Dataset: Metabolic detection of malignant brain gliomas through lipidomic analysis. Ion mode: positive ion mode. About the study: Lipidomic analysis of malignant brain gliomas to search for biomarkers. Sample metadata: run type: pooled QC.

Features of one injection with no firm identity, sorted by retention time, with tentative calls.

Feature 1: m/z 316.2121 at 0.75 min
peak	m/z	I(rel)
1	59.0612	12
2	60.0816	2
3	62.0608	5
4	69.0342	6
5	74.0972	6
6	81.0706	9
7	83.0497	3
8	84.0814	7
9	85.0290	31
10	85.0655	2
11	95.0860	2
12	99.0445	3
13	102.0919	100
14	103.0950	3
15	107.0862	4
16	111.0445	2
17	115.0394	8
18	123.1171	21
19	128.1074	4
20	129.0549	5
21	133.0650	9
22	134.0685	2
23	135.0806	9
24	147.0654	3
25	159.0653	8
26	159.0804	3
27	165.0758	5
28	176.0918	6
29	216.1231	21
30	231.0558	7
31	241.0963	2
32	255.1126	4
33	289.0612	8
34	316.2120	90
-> Best ion formula, uncertain: C16H30NO5+. (p = 0.67).
Fragment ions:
- 316.2120: C16H30NO5+ precursor
- 216.1231: C10H18NO4+ (C6H12O lost)
- 176.0918: C7H14NO4+ (C9H16O lost)
- 165.0758: C6H13O5+ (C10H17N lost)
- 159.0653: C7H11O4+ (C9H19NO lost)
- 135.0806: C9H11O+ (C7H19NO4 lost)
- 133.0650: C9H9O+ (C7H21NO4 lost)
- 129.0549: C6H9O3+ (C10H21NO2 lost)
- 128.1074: C7H14NO+ (C9H16O4 lost)
- 123.1171: C9H15+ (C7H15NO5 lost)
- 115.0394: C5H7O3+
- 107.0862: C8H11+
- 102.0919: C5H12NO+
- 85.0290: C4H5O2+
- 84.0814: C5H10N+
- 81.0706: C6H9+
- 74.0972: C4H12N+
- 69.0342: C4H5O+
- 62.0608: C2H8NO+
Possible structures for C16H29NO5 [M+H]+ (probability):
- COC(=O)CCC(=O)OCCN1C(C)(C)CC(O)CC1(C)C (43%)
- C=C(CC(=O)OC)OOCCN1C(C)(C)CC(O)CC1(C)C (7%)
- none of these (50%)

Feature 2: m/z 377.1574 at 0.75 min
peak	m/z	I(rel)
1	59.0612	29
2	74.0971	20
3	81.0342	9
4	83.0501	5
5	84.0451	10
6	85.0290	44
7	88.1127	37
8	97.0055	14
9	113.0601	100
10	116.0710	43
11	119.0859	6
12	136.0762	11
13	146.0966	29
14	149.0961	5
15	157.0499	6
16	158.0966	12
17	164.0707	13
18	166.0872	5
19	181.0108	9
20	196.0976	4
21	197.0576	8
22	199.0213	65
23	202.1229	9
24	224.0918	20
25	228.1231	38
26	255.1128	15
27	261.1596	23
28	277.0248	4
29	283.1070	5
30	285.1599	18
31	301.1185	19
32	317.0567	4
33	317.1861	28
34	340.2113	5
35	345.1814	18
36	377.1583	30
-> Best ion formula, uncertain: C18H26NaO7+. Some main peaks are unassigned, so the spectrum may be mixed.

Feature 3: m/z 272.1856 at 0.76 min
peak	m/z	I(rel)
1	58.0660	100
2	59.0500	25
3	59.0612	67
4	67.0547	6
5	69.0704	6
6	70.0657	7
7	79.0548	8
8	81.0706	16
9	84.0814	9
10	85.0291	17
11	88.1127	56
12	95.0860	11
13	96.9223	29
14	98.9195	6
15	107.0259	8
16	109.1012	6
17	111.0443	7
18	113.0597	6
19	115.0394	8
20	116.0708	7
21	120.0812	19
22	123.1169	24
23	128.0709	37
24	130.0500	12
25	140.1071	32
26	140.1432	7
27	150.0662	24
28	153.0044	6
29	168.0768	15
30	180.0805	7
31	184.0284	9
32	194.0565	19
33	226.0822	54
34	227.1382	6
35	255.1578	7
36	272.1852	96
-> C14H26NO4+; most likely C14H25NO4 as [M+H]+. No structure assigned. (p = 0.90).
Fragment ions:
- 272.1852: C14H26NO4+ precursor
- 140.1432: C9H18N+ (C5H8O4 lost)
- 140.1071: C8H14NO+ (C6H12O3 lost)
- 130.0500: C5H8NO3+ (C9H18O lost)
- 128.0709: C6H10NO2+ (C8H16O2 lost)
- 123.1169: C9H15+ (C5H11NO4 lost)
- 120.0812: C8H10N+ (C6H16O4 lost)
- 116.0708: C5H10NO2+ (C9H16O2 lost)
- 115.0394: C5H7O3+ (C9H19NO lost)
- 113.0597: C6H9O2+ (C8H17NO2 lost)
- 111.0443: C6H7O2+ (C8H19NO2 lost)
- 109.1012: C8H13+ (C6H13NO4 lost)
- 95.0860: C7H11+ (C7H15NO4 lost)
- 88.1127: C5H14N+ (C9H12O4 lost)
- 85.0291: C4H5O2+ (C10H21NO2 lost)
- 84.0814: C5H10N+ (C9H16O4 lost)
- 81.0706: C6H9+ (C8H17NO4 lost)
- 79.0548: C6H7+ (C8H19NO4 lost)
- 70.0657: C4H8N+
- 69.0704: C5H9+
- 67.0547: C5H7+
- 59.0500: C3H7O+
- 58.0660: C3H8N+
Possible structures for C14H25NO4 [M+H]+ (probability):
- CC1(C)CC(OC(=O)CCCC(=O)O)CC(C)(C)N1 (27%)
- COC(=O)CCC(=O)OC1CC(C)(C)NC(C)(C)C1 (21%)
- none of these (52%)

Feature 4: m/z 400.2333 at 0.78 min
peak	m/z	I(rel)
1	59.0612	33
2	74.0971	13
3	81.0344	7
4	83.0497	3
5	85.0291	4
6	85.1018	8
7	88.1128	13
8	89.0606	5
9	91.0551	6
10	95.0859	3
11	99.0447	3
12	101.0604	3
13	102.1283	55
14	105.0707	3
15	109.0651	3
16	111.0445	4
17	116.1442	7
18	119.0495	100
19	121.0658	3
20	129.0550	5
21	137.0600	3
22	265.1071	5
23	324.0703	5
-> Tentative formulas, best first: C21H30N5O3+ (93% of fragment height). Low-mass fragments fit 116.1442 C7H18N+, 102.1283 C6H16N+, 91.0551 C7H7+, 89.0606 C4H9O2+, 88.1128 C5H14N+, 85.1018 C6H13+, 81.0344 C5H5O+, 74.0971 C4H12N+, 59.0612 C2H7N2+.

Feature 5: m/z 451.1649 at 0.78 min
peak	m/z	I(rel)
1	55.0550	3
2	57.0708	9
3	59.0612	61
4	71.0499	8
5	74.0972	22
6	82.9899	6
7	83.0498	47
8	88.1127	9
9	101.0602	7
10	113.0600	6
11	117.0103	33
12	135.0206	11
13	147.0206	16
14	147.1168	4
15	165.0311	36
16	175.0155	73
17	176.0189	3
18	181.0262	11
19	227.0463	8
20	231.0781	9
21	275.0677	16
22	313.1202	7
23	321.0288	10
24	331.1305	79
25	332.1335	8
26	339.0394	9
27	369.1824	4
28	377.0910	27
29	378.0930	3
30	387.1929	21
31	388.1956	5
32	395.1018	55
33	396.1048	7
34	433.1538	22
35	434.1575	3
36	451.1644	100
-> Tentative formulas, best first: C21H28N2O7P+ (100% of fragment height). Low-mass fragments fit 147.1168 C11H15+, 88.1127 C5H14N+, 74.0972 C4H12N+, 71.0499 C4H7O+, 59.0612 C2H7N2+, 57.0708 C4H9+.

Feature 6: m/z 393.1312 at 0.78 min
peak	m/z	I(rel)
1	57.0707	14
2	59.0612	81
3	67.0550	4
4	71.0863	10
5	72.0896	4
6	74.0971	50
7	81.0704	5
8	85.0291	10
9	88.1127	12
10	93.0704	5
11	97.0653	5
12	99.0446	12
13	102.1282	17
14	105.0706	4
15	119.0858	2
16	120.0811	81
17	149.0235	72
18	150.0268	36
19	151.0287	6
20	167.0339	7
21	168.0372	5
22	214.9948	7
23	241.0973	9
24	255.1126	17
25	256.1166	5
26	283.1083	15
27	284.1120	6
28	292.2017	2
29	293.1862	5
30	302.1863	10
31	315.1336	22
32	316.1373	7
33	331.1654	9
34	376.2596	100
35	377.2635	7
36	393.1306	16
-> Low-mass fragments fit 120.0811 C8H10N+, 102.1282 C6H16N+, 88.1127 C5H14N+, 85.0291 C4H5O2+, 81.0704 C6H9+, 74.0971 C4H12N+, 71.0863 C5H11+, 59.0612 C2H7N2+, 57.0707 C4H9+. Possible markers: 120.0811 (phenylalanine immonium).

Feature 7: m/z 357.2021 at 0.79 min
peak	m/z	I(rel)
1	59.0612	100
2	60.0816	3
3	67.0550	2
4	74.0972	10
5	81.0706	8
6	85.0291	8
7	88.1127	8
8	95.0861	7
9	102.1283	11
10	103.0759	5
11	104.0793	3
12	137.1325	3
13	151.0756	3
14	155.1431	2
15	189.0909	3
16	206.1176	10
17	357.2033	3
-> Best ion formula, uncertain: C20H30NaO4+. This spectrum alone may not be enough to confirm it. Some main peaks are unassigned, so the spectrum may be mixed.

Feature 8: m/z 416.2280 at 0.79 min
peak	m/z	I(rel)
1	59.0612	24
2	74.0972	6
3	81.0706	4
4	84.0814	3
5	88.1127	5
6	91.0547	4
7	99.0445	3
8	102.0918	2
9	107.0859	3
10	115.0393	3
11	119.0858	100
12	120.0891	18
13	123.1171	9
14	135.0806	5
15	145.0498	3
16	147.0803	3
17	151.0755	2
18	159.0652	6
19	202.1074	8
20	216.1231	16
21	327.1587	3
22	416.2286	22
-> C20H34NO8+; most likely C20H33NO8 as [M+H]+. No structure assigned. This scan alone may not settle the call. (p = 0.89).
Fragment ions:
- 416.2286: C20H34NO8+ precursor
- 216.1231: C10H18NO4+
- 202.1074: C9H16NO4+
- 159.0652: C7H11O4+
- 135.0806: C9H11O+
- 123.1171: C9H15+
- 119.0858: C9H11+
- 88.1127: C5H14N+
- 81.0706: C6H9+
- 74.0972: C4H12N+

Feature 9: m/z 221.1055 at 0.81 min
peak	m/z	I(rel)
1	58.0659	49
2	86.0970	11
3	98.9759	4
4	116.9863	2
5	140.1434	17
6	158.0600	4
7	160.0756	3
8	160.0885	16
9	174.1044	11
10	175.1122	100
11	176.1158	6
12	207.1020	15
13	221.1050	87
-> Low-mass fragments fit 140.1434 C9H18N+, 86.0970 C5H12N+, 58.0659 C3H8N+.

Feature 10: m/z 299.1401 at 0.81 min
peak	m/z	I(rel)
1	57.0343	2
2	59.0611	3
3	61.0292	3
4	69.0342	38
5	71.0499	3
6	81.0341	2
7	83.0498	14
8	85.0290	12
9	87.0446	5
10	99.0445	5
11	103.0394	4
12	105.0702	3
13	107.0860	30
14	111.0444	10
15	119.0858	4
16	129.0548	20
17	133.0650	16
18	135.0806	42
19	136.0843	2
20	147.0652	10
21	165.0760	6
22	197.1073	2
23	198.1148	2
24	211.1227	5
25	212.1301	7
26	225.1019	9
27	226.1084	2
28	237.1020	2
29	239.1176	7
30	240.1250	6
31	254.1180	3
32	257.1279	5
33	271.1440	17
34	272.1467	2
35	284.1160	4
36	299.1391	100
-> Tentative formulas, best first: C17H19N2O3+ (92% of fragment height). Top candidate: [M+H]+ of C17H18N2O3. Assuming C17H19N2O3+: fragment formulas: 271.1440 C16H19N2O2+, 257.1279 C15H17N2O2+, 254.1180 C16H16NO2+, 239.1176 C15H15N2O+, 237.1020 C15H13N2O+, 225.1019 C14H13N2O+, 211.1227 C14H15N2+, 197.1073 C13H13N2+, 135.0806 C9H11O+, 133.0650 C9H9O+, 129.0548 C6H9O3+, 119.0858 C9H11+, 111.0444 C6H7O2+, 107.0860 C8H11+, 105.0702 C8H9+, 103.0394 C4H7O3+, 99.0445 C5H7O2+, 87.0446 C4H7O2+, 85.0290 C4H5O2+, 83.0498 C5H7O+, 81.0341 C5H5O+, 71.0499 C4H7O+, 69.0342 C4H5O+, 61.0292 C2H5O2+, 59.0611 C2H7N2+, 57.0343 C3H5O+.

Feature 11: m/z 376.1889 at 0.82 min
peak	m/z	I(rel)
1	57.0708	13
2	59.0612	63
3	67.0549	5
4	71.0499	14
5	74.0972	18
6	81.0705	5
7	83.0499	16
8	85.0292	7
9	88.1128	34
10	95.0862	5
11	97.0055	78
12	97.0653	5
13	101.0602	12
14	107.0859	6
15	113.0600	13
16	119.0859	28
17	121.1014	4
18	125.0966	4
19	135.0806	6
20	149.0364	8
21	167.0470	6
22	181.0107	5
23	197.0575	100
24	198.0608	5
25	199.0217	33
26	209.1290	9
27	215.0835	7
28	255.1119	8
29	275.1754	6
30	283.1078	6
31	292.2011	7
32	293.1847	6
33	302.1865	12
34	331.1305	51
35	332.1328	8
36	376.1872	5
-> Low-mass fragments fit 119.0859 C9H11+, 107.0859 C8H11+, 88.1128 C5H14N+, 85.0292 C4H5O2+, 83.0499 C5H7O+, 74.0972 C4H12N+, 71.0499 C4H7O+, 59.0612 C2H7N2+, 57.0708 C4H9+.

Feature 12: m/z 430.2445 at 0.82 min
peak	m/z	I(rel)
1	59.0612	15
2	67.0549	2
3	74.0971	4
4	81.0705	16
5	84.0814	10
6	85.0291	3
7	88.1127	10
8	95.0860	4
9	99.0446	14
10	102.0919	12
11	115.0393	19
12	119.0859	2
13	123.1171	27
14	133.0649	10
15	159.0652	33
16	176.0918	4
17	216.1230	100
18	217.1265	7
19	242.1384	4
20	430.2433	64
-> [M+H]+ of C21H35NO8, probably COC(=O)CCC(=O)OCCN1C(C)(C)CC(OC(=O)CCC(=O)OC)CC1(C)C. Likely class: Carboxylic acids and derivatives. (p = 0.76).
Fragment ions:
- 430.2433: C21H36NO8+ precursor
- 242.1384: C12H20NO4+ (C9H16O4 lost)
- 216.1230: C10H18NO4+
- 176.0918: C7H14NO4+
- 159.0652: C7H11O4+ from *CCOC(=O)CCC(=O)OC
- 133.0649: C9H9O+
- 123.1171: C9H15+
- 115.0393: C5H7O3+ from *C(=O)CCC(=O)OC
- 102.0919: C5H12NO+
- 99.0446: C5H7O2+
- 88.1127: C5H14N+
- 84.0814: C5H10N+ tetrahydropyridinium (piperidine type)
- 81.0705: C6H9+
- 74.0971: C4H12N+
Possible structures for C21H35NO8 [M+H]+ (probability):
- COC(=O)CCC(=O)OCCN1C(C)(C)CC(OC(=O)CCC(=O)OC)CC1(C)C (76%)
- none of these (24%)

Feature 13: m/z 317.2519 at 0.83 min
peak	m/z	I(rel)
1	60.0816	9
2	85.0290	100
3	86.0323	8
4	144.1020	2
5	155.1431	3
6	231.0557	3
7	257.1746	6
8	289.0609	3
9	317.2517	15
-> Best ion formula, uncertain: C17H34NO4+. What was isolated is the M+1 isotope of that ion. (p = 0.76)

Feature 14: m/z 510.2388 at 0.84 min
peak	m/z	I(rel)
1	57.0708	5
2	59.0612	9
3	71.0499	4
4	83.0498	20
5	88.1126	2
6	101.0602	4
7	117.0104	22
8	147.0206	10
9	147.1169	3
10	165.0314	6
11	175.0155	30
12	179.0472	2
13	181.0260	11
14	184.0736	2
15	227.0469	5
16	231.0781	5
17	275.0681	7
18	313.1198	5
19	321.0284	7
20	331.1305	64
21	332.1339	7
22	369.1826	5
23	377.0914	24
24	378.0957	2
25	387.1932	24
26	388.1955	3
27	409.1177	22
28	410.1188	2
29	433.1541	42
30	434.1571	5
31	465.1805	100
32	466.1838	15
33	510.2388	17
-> Low-mass fragments fit 59.0612 C2H7N2+, 57.0708 C4H9+.

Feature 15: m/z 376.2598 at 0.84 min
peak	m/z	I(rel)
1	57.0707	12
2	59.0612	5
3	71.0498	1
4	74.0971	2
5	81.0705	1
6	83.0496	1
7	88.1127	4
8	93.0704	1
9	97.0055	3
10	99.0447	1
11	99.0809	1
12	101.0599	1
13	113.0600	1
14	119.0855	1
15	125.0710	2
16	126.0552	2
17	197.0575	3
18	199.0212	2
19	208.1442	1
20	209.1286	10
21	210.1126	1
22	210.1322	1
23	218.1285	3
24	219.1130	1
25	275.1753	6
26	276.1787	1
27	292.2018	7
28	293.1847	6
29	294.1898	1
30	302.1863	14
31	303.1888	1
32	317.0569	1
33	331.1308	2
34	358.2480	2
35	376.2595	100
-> [M+H]+ of C21H33N3O3, probably CC(C)(C)C(=O)Nc1cc(NC(=O)C(C)(C)C)cc(NC(=O)C(C)(C)C)c1. Likely class: Benzene and substituted derivatives. (p = 0.72).
Fragment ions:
- 376.2595: C21H34N3O3+ precursor
- 358.2480: C21H32N3O2+ (H2O lost)
- 302.1863: C17H24N3O2+ (C4H10O lost)
- 292.2018: C16H26N3O2+ from *Nc1cc(NC(=O)C(C)(C)C)cc(NC(=O)C(C)(C)C)c1
- 275.1753: C16H23N2O2+ from *c1cc(NC(=O)C(C)(C)C)cc(NC(=O)C(C)(C)C)c1
- 219.1130: C12H15N2O2+ (C9H19NO lost)
- 218.1285: C12H16N3O+ (C9H18O2 lost)
- 210.1126: C11H16NO3+ (C10H18N2 lost)
- 209.1286: C11H17N2O2+ (C10H17NO lost)
- 208.1442: C11H18N3O+ (C10H16O2 lost)
- 126.0552: C6H8NO2+
- 125.0710: C6H9N2O+
- 119.0855: C9H11+
- 113.0600: C6H9O2+
- 99.0809: C6H11O+
- 88.1127: C5H14N+
- 83.0496: C5H7O+
- 81.0705: C6H9+
- 74.0971: C4H12N+
- 71.0498: C4H7O+
- 59.0612: C2H7N2+
- 57.0707: C4H9+ from *C(C)(C)C
Possible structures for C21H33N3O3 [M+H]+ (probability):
- CC(C)(C)C(=O)Nc1cc(NC(=O)C(C)(C)C)cc(NC(=O)C(C)(C)C)c1 (72%)
- none of these (28%)

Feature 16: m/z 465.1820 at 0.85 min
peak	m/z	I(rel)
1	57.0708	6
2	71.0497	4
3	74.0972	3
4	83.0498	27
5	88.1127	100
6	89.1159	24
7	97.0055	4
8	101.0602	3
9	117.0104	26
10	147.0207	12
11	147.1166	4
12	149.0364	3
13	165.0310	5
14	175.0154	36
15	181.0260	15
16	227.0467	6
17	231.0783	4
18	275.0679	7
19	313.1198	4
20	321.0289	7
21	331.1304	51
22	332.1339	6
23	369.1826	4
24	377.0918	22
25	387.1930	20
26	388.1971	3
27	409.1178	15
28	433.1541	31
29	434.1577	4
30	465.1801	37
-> Best ion formula, uncertain: C20H35O8P2+. Another ion of the same compound would help confirm this.
